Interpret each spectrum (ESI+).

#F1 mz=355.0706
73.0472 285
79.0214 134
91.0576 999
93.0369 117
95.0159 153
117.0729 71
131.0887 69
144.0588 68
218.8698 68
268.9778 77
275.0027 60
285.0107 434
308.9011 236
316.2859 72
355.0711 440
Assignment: Reads as siloxane background ion. Confidence 0.95. Retention time: 6.2 min.

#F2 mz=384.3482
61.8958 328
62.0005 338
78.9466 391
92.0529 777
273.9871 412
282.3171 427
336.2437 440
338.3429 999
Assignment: Ion formula C23H46NO3+; adduct and structure open. Retention time: 6.5 min.

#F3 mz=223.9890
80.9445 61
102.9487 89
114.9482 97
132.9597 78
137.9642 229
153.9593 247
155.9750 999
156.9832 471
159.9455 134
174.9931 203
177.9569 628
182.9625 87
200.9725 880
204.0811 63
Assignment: Reads as inorganic or metal-containing ion. Confidence 0.80. Retention time: 6.1 min.

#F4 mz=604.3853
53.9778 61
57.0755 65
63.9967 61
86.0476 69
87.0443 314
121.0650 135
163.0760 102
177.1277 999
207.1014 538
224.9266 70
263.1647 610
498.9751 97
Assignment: Likely Cc1cc(CCC(=O)OCCOCCOCCOC(=O)CCc2cc(C)c(O)c(C(C)(C)C)c2)cc(C(C)(C)C)c1O (C34H50O8, [M+NH4]+). Confidence 0.83. Retention time: 6.6 min.
Peak formulas, by exact mass: 87.0443: C4H7O2+; 121.0650: C8H9O+; 163.0760: C10H11O2+; 177.1277: C12H17O+ (*Cc1cc(C)c(O)c(C(C)(C)C)c1); 207.1014: C12H15O3+; 263.1647: C16H23O3+ (*CCOC(=O)CCc1cc(C)c(O)c(C(C)(C)C)c1)
Ranked candidates for C34H50O8 [M+NH4]+: Cc1cc(CCC(=O)OCCOCCOCCOC(=O)CCc2cc(C)c(O)c(C(C)(C)C)c2)cc(C(C)(C)C)c1O: 83%; other: 17%

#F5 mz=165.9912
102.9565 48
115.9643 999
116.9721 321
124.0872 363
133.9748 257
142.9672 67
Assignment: Reads as inorganic or metal-containing ion. Confidence 0.80. Retention time: 6.3 min.

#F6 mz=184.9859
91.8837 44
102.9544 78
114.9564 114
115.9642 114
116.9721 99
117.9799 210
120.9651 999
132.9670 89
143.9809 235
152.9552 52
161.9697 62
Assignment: Reads as inorganic or metal-containing ion. A better scan would help confirm this. Confidence 0.78. Retention time: 6.7 min.

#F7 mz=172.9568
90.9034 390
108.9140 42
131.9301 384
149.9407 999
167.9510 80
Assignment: Reads as inorganic or metal-containing ion. Confidence 0.80. Retention time: 6.2 min.

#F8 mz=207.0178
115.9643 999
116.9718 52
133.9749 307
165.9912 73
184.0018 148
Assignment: Reads as inorganic or metal-containing ion. A better scan would help confirm this. Confidence 0.78. Retention time: 6.5 min.

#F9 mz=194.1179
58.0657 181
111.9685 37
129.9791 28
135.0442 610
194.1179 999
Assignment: [M]+ of C11H16NO2; best candidate, uncertain: (4-carboxyphenyl)methyl-trimethylazanium, C[N+](C)(C)Cc1ccc(C(=O)O)cc1. Confidence 0.58. Retention time: 6.1 min.
Peak formulas, by exact mass: 58.0657: C3H8N+; 135.0442: C8H7O2+ loss of C3H9N; 194.1179: precursor
Ranked candidates for C11H16NO2 [M]+: (4-carboxyphenyl)methyl-trimethylazanium, C[N+](C)(C)Cc1ccc(C(=O)O)cc1: 58%; (3-carboxyphenyl)methyl-trimethylazanium, C[N+](C)(C)Cc1cccc(C(=O)O)c1: 6%; other: 36%

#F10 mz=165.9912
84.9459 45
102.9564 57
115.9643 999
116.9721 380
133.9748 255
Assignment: Reads as inorganic or metal-containing ion. Confidence 0.80. Retention time: 6.8 min.

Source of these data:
Acquired on: Q Exactive
Study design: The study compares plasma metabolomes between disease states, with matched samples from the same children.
Run type: blank
Method: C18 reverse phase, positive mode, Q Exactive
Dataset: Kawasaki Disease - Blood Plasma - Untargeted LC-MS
Tags: blood, blood plasma, human, metabolomics, LC-MS, disease
